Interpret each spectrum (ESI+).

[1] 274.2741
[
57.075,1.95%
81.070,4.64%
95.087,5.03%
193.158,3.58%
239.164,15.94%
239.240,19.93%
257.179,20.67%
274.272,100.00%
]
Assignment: Composition C16H36NO2+; not identified further. A better scan would help confirm this. Retention time: 2.3 min.

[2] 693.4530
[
437.212,4.50%
573.412,22.68% [C30H62KO7+]
615.427,3.84%
633.166,3.68%
633.309,4.33%
633.437,100.00% [C32H66KO9+ (C2H4O2 lost)]
651.428,6.37%
651.465,3.73%
693.452,69.19% [C34H70KO11+ (precursor)]
]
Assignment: Ion C34H70KO11+, likely [M+K]+ of C34H70O11; structure open. Another ion of the same compound would help confirm this. (p = 0.75). Retention time: 2.3 min.

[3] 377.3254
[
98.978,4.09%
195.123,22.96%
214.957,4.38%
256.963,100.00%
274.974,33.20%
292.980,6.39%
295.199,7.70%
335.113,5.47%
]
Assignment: Tentative composition C21H45O5+. Retention time: 2.3 min.

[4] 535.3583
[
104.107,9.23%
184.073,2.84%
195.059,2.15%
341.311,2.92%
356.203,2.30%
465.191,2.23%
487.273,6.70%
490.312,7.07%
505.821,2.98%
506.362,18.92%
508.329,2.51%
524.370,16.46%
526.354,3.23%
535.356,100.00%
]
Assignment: By mass alone: 104.107 C5H14NO+. Often a marker: 104.107 (choline); isomers are possible. Retention time: 2.5 min.

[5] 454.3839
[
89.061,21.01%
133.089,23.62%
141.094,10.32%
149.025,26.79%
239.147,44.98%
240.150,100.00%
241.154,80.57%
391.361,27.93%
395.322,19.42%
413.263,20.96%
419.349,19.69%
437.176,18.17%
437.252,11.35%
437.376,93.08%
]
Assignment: Precursor loses H2O + NH3 to 419.349. By mass alone: 89.061 C4H9O2+. Often a marker: 89.061 (polyethylene glycol unit); isomers are possible. Retention time: 2.5 min.

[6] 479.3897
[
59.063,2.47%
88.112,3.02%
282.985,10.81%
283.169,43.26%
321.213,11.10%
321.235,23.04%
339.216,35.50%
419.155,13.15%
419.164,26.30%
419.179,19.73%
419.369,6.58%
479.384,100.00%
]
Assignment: Precursor loses C2H4O2 to 419.369. By mass alone: 88.112 C5H14N+. Retention time: 2.5 min.

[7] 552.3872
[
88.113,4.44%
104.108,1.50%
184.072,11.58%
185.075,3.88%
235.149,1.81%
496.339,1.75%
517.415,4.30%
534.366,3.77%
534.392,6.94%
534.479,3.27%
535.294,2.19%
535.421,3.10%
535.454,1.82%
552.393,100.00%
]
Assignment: By mass alone: 104.108 C5H14NO+, 88.113 C5H14N+. Retention time: 2.5 min.

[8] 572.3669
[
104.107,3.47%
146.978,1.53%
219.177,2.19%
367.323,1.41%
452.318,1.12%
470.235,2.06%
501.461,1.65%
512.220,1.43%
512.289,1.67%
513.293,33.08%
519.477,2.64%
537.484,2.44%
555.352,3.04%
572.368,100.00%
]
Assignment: Composition C28H56NNaO7P+; not identified further. Another ion of the same compound would help confirm this. Retention time: 2.6 min.

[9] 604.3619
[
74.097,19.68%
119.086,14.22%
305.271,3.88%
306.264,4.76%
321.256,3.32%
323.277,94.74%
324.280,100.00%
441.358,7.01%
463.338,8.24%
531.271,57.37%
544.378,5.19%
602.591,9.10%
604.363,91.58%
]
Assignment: By mass alone: 119.086 C9H11+, 74.097 C4H12N+. Retention time: 2.8 min.

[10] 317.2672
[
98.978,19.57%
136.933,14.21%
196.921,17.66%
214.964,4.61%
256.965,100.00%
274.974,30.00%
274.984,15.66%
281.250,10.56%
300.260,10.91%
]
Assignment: Ion C18H37O4+, likely [M+H]+ of C18H36O4; structure open. Some main peaks are unassigned, so the spectrum may be mixed. Retention time: 2.9 min.

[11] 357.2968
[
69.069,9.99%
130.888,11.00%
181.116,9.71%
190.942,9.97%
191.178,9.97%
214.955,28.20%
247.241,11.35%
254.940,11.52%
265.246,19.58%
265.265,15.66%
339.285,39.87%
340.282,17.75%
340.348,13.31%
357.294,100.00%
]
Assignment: By mass alone: 69.069 C5H9+. Retention time: 2.9 min.

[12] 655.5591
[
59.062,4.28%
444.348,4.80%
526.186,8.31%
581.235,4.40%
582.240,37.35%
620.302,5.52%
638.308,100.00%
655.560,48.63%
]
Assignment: Tentative composition C38H75N2O6+. Another ion of the same compound would help confirm this. Some main peaks are unassigned, so the spectrum may be mixed. Retention time: 3.0 min.

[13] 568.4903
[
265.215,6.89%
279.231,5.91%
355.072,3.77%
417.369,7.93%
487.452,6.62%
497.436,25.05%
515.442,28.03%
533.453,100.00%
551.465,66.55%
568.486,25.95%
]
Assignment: Tentative composition C34H66NO5+. A better scan would help confirm this. Retention time: 3.1 min.

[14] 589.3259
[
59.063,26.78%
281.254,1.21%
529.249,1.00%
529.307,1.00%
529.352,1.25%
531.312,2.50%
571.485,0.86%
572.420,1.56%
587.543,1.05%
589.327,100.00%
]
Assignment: Tentative composition C35H45N2O6+. Another ion of the same compound would help confirm this. Retention time: 3.1 min.

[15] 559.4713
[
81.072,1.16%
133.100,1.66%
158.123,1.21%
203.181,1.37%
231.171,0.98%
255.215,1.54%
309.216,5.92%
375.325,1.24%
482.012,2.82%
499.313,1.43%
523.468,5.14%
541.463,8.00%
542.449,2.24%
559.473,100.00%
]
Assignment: Tentative composition C36H63O4+. Retention time: 3.2 min.

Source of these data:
Method: reversed phase LC-QTOF
Run type: pooled QC
Project: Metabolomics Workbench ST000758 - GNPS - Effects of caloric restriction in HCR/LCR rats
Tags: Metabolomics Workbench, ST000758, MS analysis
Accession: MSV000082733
